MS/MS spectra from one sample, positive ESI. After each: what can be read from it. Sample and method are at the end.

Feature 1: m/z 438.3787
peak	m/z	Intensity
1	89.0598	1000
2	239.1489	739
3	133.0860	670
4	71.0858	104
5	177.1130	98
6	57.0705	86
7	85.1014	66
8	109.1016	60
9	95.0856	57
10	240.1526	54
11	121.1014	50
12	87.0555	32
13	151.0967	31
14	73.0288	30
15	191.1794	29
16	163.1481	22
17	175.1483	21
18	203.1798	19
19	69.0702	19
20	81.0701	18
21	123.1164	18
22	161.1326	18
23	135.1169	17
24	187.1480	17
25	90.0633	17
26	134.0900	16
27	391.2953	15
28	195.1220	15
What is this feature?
Likely formula C23H48O6 ([M+NH4]+, ion C23H52NO6+). Estimated probability 0.88. Eluted at 5.1 min.
Fragment ions: 57.0705 C4H9+; 71.0858 C5H11+; 85.1014 C6H13+; 95.0856 C7H11+; 109.1016 C8H13+; 121.1014 C9H13+; 239.1489 C10H23O6+
Ranked candidates for C23H48O6 [M+NH4]+: 2-[2-[2-[2-(2-tridecoxyethoxy)ethoxy]ethoxy]ethoxy]ethanol, CCCCCCCCCCCCCOCCOCCOCCOCCOCCO: 0.13; CCCCCCCCCCCC(C)OCCOCCOCCOCCOCCO (in silico): 0.08; CCCCCCCC(CCCCC)OCCOCCOCCOCCOCCO: 0.03; not listed: 0.76

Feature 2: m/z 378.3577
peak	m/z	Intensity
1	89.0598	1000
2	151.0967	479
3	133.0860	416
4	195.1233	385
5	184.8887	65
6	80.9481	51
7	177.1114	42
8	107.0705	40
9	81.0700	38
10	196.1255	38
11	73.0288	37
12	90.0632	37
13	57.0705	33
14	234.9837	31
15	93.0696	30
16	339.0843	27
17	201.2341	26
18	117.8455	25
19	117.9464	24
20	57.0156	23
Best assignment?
Ion formula probably C21H48NO4+. Estimated probability 0.62. Eluted at 5.1 min.
Fragment ions: 107.0705 C4H11O3+; 151.0967 C6H15O4+
Ranked candidates for C21H44O4 [M+NH4]+: 2-[2-(2-pentadecoxyethoxy)ethoxy]ethanol, CCCCCCCCCCCCCCCOCCOCCOCCO: 0.47; not listed: 0.53

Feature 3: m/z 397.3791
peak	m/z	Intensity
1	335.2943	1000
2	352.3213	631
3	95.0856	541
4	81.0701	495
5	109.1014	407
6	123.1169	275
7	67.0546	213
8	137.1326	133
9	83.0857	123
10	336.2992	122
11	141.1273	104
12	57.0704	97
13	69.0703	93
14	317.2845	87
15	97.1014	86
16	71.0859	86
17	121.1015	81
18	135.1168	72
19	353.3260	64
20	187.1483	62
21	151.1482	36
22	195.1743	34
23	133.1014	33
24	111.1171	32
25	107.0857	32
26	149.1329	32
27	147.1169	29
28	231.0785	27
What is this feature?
Ion formula probably C24H49N2O2+. This ion alone may not settle the call. Estimated probability 0.67. Eluted at 5.1 min.
Fragment ions: 57.0704 C4H9+; 67.0546 C5H7+; 69.0703 C5H9+; 71.0859 C5H11+; 81.0701 C6H9+; 83.0857 C6H11+; 95.0856 C7H11+; 97.1014 C7H13+; 109.1014 C8H13+; 121.1015 C9H13+; 123.1169 C9H15+; 135.1168 C10H15+; 137.1326 C10H17+; 141.1273 C9H17O+; 187.1483 C14H19+; 352.3213 C22H42NO2+ loss of C2H7N

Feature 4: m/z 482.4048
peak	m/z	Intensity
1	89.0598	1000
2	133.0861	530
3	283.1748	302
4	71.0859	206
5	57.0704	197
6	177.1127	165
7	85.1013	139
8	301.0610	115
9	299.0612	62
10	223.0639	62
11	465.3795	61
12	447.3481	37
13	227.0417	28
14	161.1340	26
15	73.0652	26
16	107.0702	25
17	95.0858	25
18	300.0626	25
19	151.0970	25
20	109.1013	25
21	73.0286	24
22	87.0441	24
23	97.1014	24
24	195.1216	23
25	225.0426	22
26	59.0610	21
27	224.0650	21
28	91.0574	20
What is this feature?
Likely formula C25H52O7 ([M+NH4]+, ion C25H56NO7+). Class: Organooxygen compounds. Estimated probability 0.87. Eluted at 5.2 min.
Fragment ions: 57.0704 C4H9+; 71.0859 C5H11+; 85.1013 C6H13+; 283.1748 C12H27O7+; 465.3795 C25H53O7+ loss of NH3
Ranked candidates for C25H52O7 [M+NH4]+: CCCCCCCCCCCCCOCCOCCOCCOCCOCCOCCO: 0.28; CCCCCCCCCCCC(C)OCCOCCOCCOCCOCCOCCO (in silico): 0.06; not listed: 0.66

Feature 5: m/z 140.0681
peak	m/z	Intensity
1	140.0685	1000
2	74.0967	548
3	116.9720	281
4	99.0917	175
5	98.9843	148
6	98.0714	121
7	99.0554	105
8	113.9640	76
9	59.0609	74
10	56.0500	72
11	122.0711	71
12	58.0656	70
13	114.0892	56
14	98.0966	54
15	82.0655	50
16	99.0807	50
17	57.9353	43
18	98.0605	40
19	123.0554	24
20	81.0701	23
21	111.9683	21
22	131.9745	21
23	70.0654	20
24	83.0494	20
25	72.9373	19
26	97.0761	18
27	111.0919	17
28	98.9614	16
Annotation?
By mass alone: 99.0554 C4H7N2O+, 98.0714 C4H8N3+, 98.0605 C5H8NO+, 58.0656 C3H8N+, 56.0500 C3H6N+. Eluted at 5.2 min.

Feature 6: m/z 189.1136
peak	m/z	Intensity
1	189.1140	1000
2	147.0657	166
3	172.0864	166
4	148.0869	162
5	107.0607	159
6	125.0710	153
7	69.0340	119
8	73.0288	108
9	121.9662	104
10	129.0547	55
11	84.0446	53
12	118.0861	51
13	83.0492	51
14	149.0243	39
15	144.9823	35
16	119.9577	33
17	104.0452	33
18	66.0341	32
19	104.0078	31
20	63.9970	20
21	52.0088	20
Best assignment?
The ion is C10H13N4+. A better scan would help confirm this. Eluted at 5.2 min.

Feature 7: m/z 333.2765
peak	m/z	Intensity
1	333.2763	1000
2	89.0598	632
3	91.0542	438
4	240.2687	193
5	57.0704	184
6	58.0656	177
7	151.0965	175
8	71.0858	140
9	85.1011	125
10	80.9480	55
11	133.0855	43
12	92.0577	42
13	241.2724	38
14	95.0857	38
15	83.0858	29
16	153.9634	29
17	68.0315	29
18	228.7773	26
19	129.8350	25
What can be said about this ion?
Likely formula C20H38O2 ([M+Na]+, ion C20H38NaO2+). This ion alone may not settle the call. Estimated probability 0.80. Eluted at 5.2 min.
Fragment ions: 57.0704 C4H9+; 71.0858 C5H11+; 83.0858 C6H11+; 85.1011 C6H13+; 91.0542 C7H7+; 95.0857 C7H11+; 333.2763 C20H38NaO2+ (precursor)

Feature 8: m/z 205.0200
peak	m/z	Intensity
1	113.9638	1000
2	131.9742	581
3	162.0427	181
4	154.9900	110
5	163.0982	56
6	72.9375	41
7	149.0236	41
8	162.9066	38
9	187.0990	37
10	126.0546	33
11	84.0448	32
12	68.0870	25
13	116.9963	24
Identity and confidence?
Reads as inorganic or metal-containing ion. Estimated probability 0.80. Eluted at 5.2 min.

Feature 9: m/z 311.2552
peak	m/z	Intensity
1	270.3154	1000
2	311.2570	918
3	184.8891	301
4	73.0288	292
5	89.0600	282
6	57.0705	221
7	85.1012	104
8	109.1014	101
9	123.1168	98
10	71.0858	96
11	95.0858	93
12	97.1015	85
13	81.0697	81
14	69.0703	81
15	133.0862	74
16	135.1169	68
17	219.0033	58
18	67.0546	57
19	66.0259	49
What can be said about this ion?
By mass alone: 133.0862 C6H13O3+, 109.1014 C8H13+, 97.1015 C7H13+, 95.0858 C7H11+, 89.0600 C4H9O2+, 85.1012 C6H13+, 81.0697 C6H9+, 73.0288 C3H5O2+, 71.0858 C5H11+, 69.0703 C5H9+, 67.0546 C5H7+, 57.0705 C4H9+. Often a marker: 89.0600 (polyethylene glycol unit); isomers are possible. Eluted at 5.3 min.

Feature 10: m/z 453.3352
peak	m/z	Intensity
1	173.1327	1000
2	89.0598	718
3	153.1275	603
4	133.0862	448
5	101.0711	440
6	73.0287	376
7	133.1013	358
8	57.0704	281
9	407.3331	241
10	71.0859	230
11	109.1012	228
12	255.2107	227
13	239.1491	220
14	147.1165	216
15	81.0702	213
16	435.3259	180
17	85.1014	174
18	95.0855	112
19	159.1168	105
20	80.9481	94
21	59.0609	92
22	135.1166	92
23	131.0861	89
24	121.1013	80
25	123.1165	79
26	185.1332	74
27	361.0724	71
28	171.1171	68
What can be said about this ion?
Likely formula C30H44O3 ([M+H]+, ion C30H45O3+). A better scan would help confirm this. Estimated probability 0.75. Eluted at 5.3 min.
Fragment ions: 57.0704 C4H9+; 71.0859 C5H11+; 73.0287 C3H5O2+; 81.0702 C6H9+; 85.1014 C6H13+; 95.0855 C7H11+; 109.1012 C8H13+; 121.1013 C9H13+; 123.1165 C9H15+; 131.0861 C10H11+; 133.1013 C10H13+; 135.1166 C10H15+; 147.1165 C11H15+; 153.1275 C10H17O+; 159.1168 C12H15+; 171.1171 C13H15+; 173.1327 C13H17+; 185.1332 C14H17+; 255.2107 C19H27+; 407.3331 C29H43O+ loss of CH2O2; 435.3259 C30H43O2+ loss of H2O

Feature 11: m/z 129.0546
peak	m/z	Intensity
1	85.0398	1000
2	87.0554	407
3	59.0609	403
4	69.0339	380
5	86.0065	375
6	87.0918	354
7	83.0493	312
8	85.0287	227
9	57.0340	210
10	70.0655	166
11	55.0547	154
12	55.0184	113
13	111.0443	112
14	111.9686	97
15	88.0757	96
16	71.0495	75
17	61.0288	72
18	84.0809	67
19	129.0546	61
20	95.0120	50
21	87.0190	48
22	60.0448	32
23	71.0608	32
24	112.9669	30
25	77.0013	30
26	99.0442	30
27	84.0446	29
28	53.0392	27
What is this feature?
Losses from the precursor: H2O to 111.0443, CH2O2 to 83.0493, C2H4O2 to 69.0339, C2H2O3 to 55.0547. By mass alone: 111.0443 C6H7O2+, 87.0554 C3H7N2O+, 85.0398 C3H5N2O+, 85.0287 C4H5O2+, 83.0493 C5H7O+, 71.0495 C4H7O+, 69.0339 C4H5O+, 61.0288 C2H5O2+, 59.0609 C2H7N2+, 57.0340 C3H5O+, 55.0547 C4H7+, 55.0184 C3H3O+. Eluted at 5.3 min.

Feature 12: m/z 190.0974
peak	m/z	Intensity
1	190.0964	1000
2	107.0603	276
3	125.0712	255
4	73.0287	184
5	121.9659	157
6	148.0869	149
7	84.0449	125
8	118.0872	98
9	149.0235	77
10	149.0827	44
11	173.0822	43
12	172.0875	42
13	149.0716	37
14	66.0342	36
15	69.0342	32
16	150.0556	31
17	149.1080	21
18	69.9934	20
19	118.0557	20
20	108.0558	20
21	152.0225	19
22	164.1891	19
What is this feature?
Likely formula C10H11N3O ([M+H]+, ion C10H12N3O+). Estimated probability 0.72. Eluted at 5.3 min.
Fragment ions: 66.0342 C4H4N+; 69.0342 C4H5O+; 84.0449 C4H6NO+; 107.0603 C6H7N2+ loss of C4H5NO; 108.0558 C5H6N3+ loss of C5H6O; 125.0712 C6H9N2O+ loss of C4H3N; 148.0869 C8H10N3+ loss of C2H2O; 149.0716 C8H9N2O+ loss of C2H3N; 149.0827 C9H11NO+•; 172.0875 C10H10N3+ loss of H2O; 190.0964 C10H12N3O+ (precursor)
Ranked candidates for C10H11N3O [M+H]+: Cc1cc(C)n2c(=O)cc(C)nc2n1 (in silico): 0.12; not listed: 0.88

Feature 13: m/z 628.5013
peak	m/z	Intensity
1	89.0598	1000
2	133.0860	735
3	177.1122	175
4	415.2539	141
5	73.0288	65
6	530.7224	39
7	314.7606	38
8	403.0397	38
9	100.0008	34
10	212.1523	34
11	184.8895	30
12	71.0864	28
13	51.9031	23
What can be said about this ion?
Tentatively CCCCCCCCCCCCCCOCCOCCOCCOCCOCCOCCOCCOCCOCCO or a related isomer (C32H66O10, [M+NH4]+). Estimated probability 0.65. Eluted at 5.3 min.
Fragment ions: 73.0288 C3H5O2+; 89.0598 C4H9O2+; 133.0860 C6H13O3+; 177.1122 C8H17O4+; 415.2539 C18H39O10+
Ranked candidates for C32H66O10 [M+NH4]+: CCCCCCCCCCCCCCOCCOCCOCCOCCOCCOCCOCCOCCOCCO: 0.65; not listed: 0.35

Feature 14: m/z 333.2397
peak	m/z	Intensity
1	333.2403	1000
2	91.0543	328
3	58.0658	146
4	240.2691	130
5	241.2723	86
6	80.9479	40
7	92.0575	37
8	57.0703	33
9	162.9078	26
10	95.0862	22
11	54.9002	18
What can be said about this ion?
The ion is C19H34NaO3+. This ion alone may not settle the call. Eluted at 5.3 min.

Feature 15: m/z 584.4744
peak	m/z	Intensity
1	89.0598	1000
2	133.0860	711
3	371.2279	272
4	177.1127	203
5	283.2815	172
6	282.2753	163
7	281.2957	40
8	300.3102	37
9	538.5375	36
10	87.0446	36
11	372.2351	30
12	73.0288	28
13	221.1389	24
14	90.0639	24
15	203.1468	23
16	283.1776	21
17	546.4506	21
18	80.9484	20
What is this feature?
Tentatively CCCCCCCCCCCCCCOCCOCCOCCOCCOCCOCCOCCOCCO or a related isomer (C30H62O9, [M+NH4]+). Class: Organooxygen compounds. Estimated probability 0.60. Eluted at 5.3 min.
Fragment ions: 89.0598 C4H9O2+; 133.0860 C6H13O3+; 177.1127 C8H17O4+; 371.2279 C16H35O9+
Ranked candidates for C30H62O9 [M+NH4]+: CCCCCCCCCCCCCCOCCOCCOCCOCCOCCOCCOCCOCCO: 0.60; not listed: 0.40

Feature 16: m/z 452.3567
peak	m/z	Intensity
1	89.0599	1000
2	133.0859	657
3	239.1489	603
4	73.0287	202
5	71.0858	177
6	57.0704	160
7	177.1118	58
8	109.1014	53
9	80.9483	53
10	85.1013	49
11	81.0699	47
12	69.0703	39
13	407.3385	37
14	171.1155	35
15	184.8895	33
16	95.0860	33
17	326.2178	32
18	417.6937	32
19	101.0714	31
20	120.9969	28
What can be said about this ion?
Likely formula C23H46O7 ([M+NH4]+, ion C23H50NO7+). Estimated probability 0.86. Eluted at 5.3 min.
Fragment ions: 57.0704 C4H9+; 71.0858 C5H11+; 73.0287 C3H5O2+; 81.0699 C6H9+; 85.1013 C6H13+; 89.0599 C4H9O2+; 109.1014 C8H13+; 133.0859 C6H13O3+; 177.1118 C8H17O4+; 239.1489 C10H23O6+
Ranked candidates for C23H46O7 [M+NH4]+: CCCCCCCCCCCCOCCOCCOCCOCCOCCOC=O (in silico): 0.09; C=CCCCCCCCCCOCCOCCOCCOCCOCCOCCO: 0.07; not listed: 0.84

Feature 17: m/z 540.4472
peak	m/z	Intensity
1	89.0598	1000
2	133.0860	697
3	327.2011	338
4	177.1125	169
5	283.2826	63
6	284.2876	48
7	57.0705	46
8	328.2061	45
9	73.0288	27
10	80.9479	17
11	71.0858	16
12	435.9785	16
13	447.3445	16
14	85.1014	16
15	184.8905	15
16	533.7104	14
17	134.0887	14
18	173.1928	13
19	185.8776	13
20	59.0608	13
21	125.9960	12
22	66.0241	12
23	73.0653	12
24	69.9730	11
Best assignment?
Tentatively CCCCCCCCCCCCCCOCCOCCOCCOCCOCCOCCOCCO or a related isomer (C28H58O8, [M+NH4]+). Estimated probability 0.60. Eluted at 5.3 min.
Fragment ions: 57.0705 C4H9+; 327.2011 C14H31O8+
Ranked candidates for C28H58O8 [M+NH4]+: CCCCCCCCCCCCCCOCCOCCOCCOCCOCCOCCOCCO: 0.60; not listed: 0.40

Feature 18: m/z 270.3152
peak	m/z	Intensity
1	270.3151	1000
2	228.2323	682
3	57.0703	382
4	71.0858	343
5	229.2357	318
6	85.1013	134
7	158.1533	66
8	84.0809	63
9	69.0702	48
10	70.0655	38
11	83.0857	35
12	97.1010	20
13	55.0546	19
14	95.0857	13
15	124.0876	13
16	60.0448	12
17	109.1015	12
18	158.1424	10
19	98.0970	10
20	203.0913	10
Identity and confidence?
Ion formula probably C18H40N+. Eluted at 5.4 min.

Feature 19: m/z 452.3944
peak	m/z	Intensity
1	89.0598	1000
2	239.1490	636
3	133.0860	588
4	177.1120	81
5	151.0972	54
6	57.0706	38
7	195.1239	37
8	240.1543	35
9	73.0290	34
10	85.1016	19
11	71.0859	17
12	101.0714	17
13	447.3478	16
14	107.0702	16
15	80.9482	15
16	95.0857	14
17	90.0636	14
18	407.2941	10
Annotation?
[M+NH4]+ of C24H50O6; probably CCCCCCCCCCCCCCOCCOCCOCCOCCOCCO or a near isomer. Estimated probability 0.75. Eluted at 5.4 min.
Fragment ions: 151.0972 C6H15O4+; 239.1490 C10H23O6+
Ranked candidates for C24H50O6 [M+NH4]+: CCCCCCCCCCCCCCOCCOCCOCCOCCOCCO: 0.75; not listed: 0.25

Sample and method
Source given for the study: environmental samples
Mass spectrometer: Q Exactive
Preparation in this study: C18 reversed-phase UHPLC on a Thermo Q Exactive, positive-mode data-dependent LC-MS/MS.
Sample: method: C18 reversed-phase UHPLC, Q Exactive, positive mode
Data set: EMP 500 Metabolomics
MassIVE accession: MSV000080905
